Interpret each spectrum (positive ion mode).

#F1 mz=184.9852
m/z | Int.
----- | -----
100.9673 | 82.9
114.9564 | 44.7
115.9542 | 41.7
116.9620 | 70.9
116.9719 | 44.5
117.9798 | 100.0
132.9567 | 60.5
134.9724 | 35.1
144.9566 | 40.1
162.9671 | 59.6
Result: Reads as inorganic or metal-containing ion. (p = 0.80). tR 13 s.

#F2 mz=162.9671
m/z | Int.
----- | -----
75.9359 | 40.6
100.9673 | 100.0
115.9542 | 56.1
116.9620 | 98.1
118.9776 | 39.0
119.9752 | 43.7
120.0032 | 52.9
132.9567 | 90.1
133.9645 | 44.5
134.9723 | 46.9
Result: Reads as inorganic or metal-containing ion. (p = 0.80). tR 13 s.

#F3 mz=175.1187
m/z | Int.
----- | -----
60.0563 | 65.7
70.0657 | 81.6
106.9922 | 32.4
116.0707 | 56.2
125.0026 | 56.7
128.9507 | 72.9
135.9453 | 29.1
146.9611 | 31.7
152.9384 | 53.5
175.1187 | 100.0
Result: Tentatively Arginine, NC(N)=NCCCC(N)C(=O)O (C6H14N4O2, [M+H]+). Some main peaks are unassigned, so the spectrum may be mixed. tR 14 s.

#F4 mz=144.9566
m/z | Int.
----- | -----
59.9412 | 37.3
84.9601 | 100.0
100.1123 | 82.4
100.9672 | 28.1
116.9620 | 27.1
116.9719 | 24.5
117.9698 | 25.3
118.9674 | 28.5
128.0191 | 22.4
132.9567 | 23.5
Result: Reads as inorganic or metal-containing ion. (p = 0.80). tR 14 s.

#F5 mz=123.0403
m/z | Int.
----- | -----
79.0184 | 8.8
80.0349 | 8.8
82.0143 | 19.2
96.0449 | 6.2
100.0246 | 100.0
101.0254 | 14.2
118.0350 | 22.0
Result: Likely magnesium adduct ion: MgC4H7N2O+. (p = 0.60). tR 13 s.

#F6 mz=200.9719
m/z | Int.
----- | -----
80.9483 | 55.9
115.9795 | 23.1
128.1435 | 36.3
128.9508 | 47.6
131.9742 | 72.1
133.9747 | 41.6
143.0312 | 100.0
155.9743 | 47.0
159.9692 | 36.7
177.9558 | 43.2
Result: Reads as inorganic or metal-containing ion. (p = 0.65). tR 13 s.

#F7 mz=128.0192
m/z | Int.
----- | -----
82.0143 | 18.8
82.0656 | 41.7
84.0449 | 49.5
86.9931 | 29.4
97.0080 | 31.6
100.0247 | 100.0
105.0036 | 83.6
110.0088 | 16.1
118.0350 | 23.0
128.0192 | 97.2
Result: Likely magnesium adduct ion: MgC3H6NO3+. (p = 0.79). tR 15 s.

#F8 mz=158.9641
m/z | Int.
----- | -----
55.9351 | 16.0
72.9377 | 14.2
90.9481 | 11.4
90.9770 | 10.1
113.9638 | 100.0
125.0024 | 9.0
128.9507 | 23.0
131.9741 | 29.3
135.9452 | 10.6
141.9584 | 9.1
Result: Reads as inorganic or metal-containing ion. (p = 0.80). tR 14 s.

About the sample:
Mass spectrometer: Q Exactive
Sample: run type: blank
Title: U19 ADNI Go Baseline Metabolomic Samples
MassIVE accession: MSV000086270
